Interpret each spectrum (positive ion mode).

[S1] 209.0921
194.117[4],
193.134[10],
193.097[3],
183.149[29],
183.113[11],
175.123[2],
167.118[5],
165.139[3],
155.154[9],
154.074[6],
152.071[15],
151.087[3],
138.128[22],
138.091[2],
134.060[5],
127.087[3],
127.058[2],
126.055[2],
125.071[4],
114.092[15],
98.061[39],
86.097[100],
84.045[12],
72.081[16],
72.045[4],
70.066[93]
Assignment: Best ion formula, uncertain: C10H13N2O3+. Elutes at 350 s.

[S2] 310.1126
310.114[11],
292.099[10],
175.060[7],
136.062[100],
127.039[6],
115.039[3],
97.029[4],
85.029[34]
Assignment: By mass alone: 136.062 C5H6N5+, 127.039 C6H7O3+, 85.029 C4H5O2+. Often a marker: 136.062 (protonated adenine); isomers are possible. Elutes at 412 s.

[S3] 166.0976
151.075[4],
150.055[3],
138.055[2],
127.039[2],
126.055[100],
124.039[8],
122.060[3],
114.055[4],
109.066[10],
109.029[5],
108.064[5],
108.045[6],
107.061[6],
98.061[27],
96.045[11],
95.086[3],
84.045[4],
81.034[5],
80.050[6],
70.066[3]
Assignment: By mass alone: 108.045 C6H6NO+, 107.061 C6H7N2+, 98.061 C5H8NO+, 96.045 C5H6NO+, 80.050 C5H6N+. Elutes at 420 s.

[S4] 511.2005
467.930[2],
267.095[100] C10H16N2NaO5+,
239.100[36] C9H16N2NaO4+,
180.063[30] C7H11NNaO3+,
163.084[3],
138.052[2]
Assignment: Best ion formula, uncertain: C20H32N4NaO10+. Elutes at 379 s.

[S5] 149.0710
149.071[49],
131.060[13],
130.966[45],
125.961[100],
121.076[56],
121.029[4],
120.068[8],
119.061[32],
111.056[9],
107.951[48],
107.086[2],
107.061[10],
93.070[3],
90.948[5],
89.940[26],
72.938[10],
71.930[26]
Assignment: The ion is C8H9N2O+. Elutes at 389 s.

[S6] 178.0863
163.123[3],
163.051[6],
162.127[4],
162.091[12],
162.055[10] C9H8NO2+ (loss of CH4),
153.065[4],
152.107[7],
152.070[4],
138.091[9],
138.081[6],
138.055[10] C7H8NO2+ (loss of C3H4),
137.079[3],
136.076[5] C8H10NO+ (loss of C2H2O),
135.055[9],
134.096[8] C9H12N+ (loss of CO2),
134.060[9] C8H8NO+ (loss of C2H4O),
124.076[2],
121.065[100] C8H9O+ (loss of C2H3NO),
120.081[5] C8H10N+ (loss of C2H2O2),
112.076[3],
110.060[3],
108.045[5] C6H6NO+ (loss of C4H6O),
106.065[4],
103.054[5] C8H7+ (loss of C2H5NO2),
96.045[2],
95.049[4] C6H7O+ (loss of C4H5NO),
93.071[8] C7H9+ (loss of C3H3NO2),
91.055[5] C7H7+ (loss of C3H5NO2)
Assignment: Tentatively N-Acetyldopamine, CC(=O)NCCc1ccc(O)c(O)c1 or a related isomer (C10H13NO3, [M+H-H2O]+). Elutes at 391 s.
Ranked candidates for C10H13NO3 [M+H-H2O]+: N-Acetyldopamine, CC(=O)NCCc1ccc(O)c(O)c1: 0.31 | 2-hydroxy-N-[2-(4-hydroxyphenyl)ethyl]acetamide, O=C(CO)NCCc1ccc(O)cc1 (in silico): 0.03 | something else: 0.66

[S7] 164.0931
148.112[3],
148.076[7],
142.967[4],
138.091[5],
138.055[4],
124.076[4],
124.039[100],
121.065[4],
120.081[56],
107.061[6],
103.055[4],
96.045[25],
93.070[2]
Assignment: By mass alone: 120.081 C8H10N+, 107.061 C6H7N2+, 96.045 C5H6NO+. Often a marker: 120.081 (phenylalanine immonium); isomers are possible. Elutes at 377 s.

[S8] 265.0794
249.124[13],
239.100[58],
223.068[13],
208.097[13],
208.023[20],
207.114[23],
203.079[70] C9H12N2NaO2+ (loss of CH2O3),
180.063[46] C7H11NNaO3+ (loss of C3H3NO2),
179.080[7] C7H12N2NaO2+ (loss of C3H2O3),
178.050[18] C9H8NO3+ (loss of CH6NNaO2),
170.043[9] C5H9NNaO4+ (loss of C5H5NO),
164.033[10] C6H7NNaO3+ (loss of C4H7NO2),
162.052[9] C7H9NNaO2+ (loss of C3H5NO3),
151.038[12],
150.037[13],
149.033[28] C5H6N2NaO2+ (loss of C5H8O3),
148.076[20] C9H10NO+ (loss of CH4NNaO4),
147.005[100] C6H4NaO3+ (loss of C4H10N2O2),
107.050[8],
100.040[12] C4H6NO2+ (loss of C6H8NNaO3),
81.070[10] C6H9+ (loss of C4H5N2NaO5)
Assignment: Best ion formula, uncertain: C10H14N2NaO5+. Elutes at 364 s.

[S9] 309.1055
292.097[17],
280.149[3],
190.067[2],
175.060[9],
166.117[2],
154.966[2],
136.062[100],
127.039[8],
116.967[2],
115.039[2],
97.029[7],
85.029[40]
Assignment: By mass alone: 136.062 C5H6N5+, 127.039 C6H7O3+, 97.029 C5H5O2+, 85.029 C4H5O2+. Often a marker: 136.062 (protonated adenine); isomers are possible. Elutes at 409 s.

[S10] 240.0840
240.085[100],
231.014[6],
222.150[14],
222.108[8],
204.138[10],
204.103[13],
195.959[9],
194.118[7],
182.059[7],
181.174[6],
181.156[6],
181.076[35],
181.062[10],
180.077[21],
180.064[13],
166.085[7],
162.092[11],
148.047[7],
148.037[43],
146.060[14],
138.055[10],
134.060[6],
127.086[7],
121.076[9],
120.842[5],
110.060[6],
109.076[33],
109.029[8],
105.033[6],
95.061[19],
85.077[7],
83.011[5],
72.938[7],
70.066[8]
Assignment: Neutral losses: C2H4O2 to 180.064. By mass alone: 121.076 C7H9N2+, 110.060 C6H8NO+, 109.076 C6H9N2+. Elutes at 345 s.

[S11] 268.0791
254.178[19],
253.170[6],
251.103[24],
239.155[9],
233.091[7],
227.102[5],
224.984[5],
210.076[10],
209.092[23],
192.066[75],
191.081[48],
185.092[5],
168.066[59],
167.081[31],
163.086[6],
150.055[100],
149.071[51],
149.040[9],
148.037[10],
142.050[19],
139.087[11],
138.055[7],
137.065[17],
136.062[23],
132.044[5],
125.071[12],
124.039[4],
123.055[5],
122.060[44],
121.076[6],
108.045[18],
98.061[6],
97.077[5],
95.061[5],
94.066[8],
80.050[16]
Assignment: By mass alone: 168.066 C8H10NO3+, 163.086 C9H11N2O+, 142.050 C6H8NO3+, 138.055 C7H8NO2+, 136.062 C5H6N5+, 132.044 C8H6NO+, 125.071 C6H9N2O+, 123.055 C6H7N2O+, 122.060 C7H8NO+, 121.076 C7H9N2+, 108.045 C6H6NO+, 97.077 C5H9N2+, 95.061 C5H7N2+, 94.066 C6H8N+. Often a marker: 136.062 (protonated adenine); isomers are possible. Elutes at 363 s.

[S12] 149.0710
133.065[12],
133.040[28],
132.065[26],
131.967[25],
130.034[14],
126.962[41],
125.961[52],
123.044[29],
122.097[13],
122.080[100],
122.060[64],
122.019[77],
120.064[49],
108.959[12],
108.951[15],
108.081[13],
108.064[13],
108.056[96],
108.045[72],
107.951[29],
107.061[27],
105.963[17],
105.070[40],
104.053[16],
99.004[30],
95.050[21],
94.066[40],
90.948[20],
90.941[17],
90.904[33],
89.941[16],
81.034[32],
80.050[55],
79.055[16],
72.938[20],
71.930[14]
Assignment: Best ion formula, uncertain: C8H9N2O+. Much of the strong signal is not assigned to this ion. Elutes at 390 s.

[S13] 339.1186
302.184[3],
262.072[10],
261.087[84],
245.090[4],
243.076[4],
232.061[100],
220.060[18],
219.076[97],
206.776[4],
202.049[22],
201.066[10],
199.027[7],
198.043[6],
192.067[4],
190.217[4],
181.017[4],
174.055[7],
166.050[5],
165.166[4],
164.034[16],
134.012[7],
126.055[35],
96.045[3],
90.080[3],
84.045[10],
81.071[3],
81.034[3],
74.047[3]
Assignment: Formula candidates: C15H19N2O7+ (73% of fragment height). Top candidate: [M+H]+ of C15H18N2O7. Assuming C15H19N2O7+: main product ions: 262.072 C13H12NO5+, 261.087 C13H13N2O4+, 232.061 C12H10NO4+, 220.060 C11H10NO4+, 219.076 C11H11N2O3+, 201.066 C11H9N2O2+, 192.067 C10H10NO3+, 174.055 C10H8NO2+, 166.050 C8H8NO3+, 164.034 C8H6NO3+, 126.055 C6H8NO2+, 84.045 C4H6NO+. Elutes at 417 s.

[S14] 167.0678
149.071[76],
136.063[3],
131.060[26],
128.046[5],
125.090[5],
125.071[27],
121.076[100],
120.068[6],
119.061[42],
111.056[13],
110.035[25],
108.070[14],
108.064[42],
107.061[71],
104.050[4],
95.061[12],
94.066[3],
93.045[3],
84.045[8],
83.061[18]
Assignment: By mass alone: 125.071 C6H9N2O+, 121.076 C7H9N2+, 119.061 C7H7N2+, 111.056 C5H7N2O+, 110.035 C4H4N3O+, 107.061 C6H7N2+, 95.061 C5H7N2+. Elutes at 399 s.

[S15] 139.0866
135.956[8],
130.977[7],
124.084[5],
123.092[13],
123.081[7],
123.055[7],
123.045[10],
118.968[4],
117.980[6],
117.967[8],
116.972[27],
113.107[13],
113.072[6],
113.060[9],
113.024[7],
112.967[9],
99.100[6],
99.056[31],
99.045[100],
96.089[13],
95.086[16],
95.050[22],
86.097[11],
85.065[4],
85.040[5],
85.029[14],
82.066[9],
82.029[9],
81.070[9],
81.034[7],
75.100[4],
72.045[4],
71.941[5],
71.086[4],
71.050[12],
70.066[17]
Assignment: Best ion formula, uncertain: C7H11N2O+. Much of the strong signal is not assigned to this ion. Elutes at 402 s.

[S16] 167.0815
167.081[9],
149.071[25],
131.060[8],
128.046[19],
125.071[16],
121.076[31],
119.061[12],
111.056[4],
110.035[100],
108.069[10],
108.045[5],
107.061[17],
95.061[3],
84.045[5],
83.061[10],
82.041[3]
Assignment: Ion C8H11N2O2+, likely [M+H]+ of C8H10N2O2; structure open. Elutes at 389 s.

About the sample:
Source: Streptomyces sp. 11-1-2
Acquired on: Q Exactive
Sample metadata: material: agar culture ethyl acetate extract; genotype: wild type; medium: yeast extract-malt extract-starch agar; strain: 11-1-2; time: 14 days
Project: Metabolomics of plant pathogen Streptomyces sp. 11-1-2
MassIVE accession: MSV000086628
